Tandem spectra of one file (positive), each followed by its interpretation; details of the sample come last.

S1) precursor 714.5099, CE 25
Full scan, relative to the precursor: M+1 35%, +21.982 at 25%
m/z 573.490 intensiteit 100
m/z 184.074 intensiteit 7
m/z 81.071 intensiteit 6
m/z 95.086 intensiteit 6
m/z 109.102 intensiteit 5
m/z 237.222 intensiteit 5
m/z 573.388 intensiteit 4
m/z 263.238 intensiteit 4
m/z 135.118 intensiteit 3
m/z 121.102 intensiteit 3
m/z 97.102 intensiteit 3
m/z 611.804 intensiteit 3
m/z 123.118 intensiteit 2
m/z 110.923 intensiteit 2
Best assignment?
Ion formula C39H73NO8P+; adduct and structure open. Observed at 513 s.

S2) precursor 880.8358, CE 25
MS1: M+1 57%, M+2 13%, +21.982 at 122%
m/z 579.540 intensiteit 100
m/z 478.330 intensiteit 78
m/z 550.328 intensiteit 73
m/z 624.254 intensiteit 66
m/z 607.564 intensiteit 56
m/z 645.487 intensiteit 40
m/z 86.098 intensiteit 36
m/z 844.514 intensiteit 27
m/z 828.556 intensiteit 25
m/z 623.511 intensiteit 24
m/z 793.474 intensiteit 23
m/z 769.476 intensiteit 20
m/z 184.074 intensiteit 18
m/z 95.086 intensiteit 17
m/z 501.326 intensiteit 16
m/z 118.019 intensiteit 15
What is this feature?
Tentative composition C55H110NO6+. Observed at 520 s.

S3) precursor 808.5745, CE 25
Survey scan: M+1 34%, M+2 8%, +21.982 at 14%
m/z 184.074 intensiteit 100 <C5H15NO4P+>
m/z 185.078 intensiteit 8
m/z 222.090 intensiteit 5 <C8H17NO4P+>
m/z 86.097 intensiteit 5 <C5H12N+>
m/z 623.505 intensiteit 4 <C34H72O7P+ loss of C8H11NO4>
m/z 125.001 intensiteit 3
m/z 550.354 intensiteit 2
m/z 354.132 intensiteit 2
m/z 186.078 intensiteit 2
Identity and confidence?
[M+H]+ of C42H82NO11P; a weak lead is CCCCCCCCCCCCCCCC(=O)OCC(COP(=O)([O-])OCC[N+](C)(C)C)OC(=O)CCCCCCCC1OOC(CCCCCCCC)O1 or something close to it. Class: Glycerophospholipids. Observed at 506 s.

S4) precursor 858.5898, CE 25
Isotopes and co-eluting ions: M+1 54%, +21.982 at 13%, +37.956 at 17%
m/z 184.074 intensiteit 100 <C5H15NO4P+>
m/z 86.097 intensiteit 5 <C5H12N+>
m/z 578.381 intensiteit 2
m/z 125.001 intensiteit 2
Which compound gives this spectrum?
Tentative composition C46H85NO11P+. Class: Glycerophospholipids. Observed at 515 s.

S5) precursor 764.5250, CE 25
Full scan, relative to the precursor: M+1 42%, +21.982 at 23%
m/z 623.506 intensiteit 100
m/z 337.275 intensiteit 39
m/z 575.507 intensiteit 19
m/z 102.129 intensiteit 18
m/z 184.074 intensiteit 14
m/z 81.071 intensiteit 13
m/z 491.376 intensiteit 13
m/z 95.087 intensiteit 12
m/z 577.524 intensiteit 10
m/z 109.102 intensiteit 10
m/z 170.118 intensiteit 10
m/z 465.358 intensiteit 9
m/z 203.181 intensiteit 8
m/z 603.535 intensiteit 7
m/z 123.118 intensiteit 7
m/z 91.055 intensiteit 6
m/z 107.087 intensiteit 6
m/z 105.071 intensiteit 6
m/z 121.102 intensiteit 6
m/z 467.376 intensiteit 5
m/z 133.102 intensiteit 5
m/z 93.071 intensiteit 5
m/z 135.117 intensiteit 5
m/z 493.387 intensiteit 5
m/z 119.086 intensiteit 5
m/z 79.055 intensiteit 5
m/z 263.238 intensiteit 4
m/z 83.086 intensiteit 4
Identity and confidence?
Ion formula C43H75NO8P+; adduct and structure open. This scan alone may not settle the call. Observed at 509 s.

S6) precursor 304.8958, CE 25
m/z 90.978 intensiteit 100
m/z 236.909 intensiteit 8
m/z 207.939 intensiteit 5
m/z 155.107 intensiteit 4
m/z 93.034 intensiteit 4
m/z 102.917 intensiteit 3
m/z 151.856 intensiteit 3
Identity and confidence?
Likely inorganic or metal-containing ion. Observed at 516 s.

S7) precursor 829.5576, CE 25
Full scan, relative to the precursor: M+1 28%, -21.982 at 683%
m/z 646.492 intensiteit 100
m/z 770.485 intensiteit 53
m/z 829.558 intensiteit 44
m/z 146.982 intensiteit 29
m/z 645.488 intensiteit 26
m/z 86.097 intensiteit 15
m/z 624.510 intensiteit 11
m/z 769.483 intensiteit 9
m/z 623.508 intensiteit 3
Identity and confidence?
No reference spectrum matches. Formula: undetermined. Neutral losses: C3H9N to 770.485. By mass alone: 86.097 C5H12N+. Often a marker: 86.097 (leucine or isoleucine immonium); isomers are possible. Observed at 526 s.

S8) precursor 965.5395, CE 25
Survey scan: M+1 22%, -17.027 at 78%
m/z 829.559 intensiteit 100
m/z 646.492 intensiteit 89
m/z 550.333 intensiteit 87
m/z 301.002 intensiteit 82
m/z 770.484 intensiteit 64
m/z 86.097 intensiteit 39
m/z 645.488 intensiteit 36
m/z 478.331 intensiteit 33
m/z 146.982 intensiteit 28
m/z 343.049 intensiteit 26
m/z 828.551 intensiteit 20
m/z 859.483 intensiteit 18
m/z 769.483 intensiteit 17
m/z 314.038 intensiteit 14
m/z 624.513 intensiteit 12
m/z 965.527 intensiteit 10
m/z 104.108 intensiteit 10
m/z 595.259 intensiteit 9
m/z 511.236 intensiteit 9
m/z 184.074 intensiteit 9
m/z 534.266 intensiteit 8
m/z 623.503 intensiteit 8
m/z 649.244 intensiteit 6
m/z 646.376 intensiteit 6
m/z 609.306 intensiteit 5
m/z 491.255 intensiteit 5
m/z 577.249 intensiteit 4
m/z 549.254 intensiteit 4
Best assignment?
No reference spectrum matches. Formula: undetermined. By mass alone: 104.108 C5H14NO+, 86.097 C5H12N+. Observed at 523 s.

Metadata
Species: Mus musculus
MS platform: Thermo Q Exactive Plus Orbitrap
Treatment: high-fat diet
Material: liver
Time: 16 weeks
Genotype: LBP overexpression knock-in (LBP KI/KI)
Method: positive mode, reversed phase C18
This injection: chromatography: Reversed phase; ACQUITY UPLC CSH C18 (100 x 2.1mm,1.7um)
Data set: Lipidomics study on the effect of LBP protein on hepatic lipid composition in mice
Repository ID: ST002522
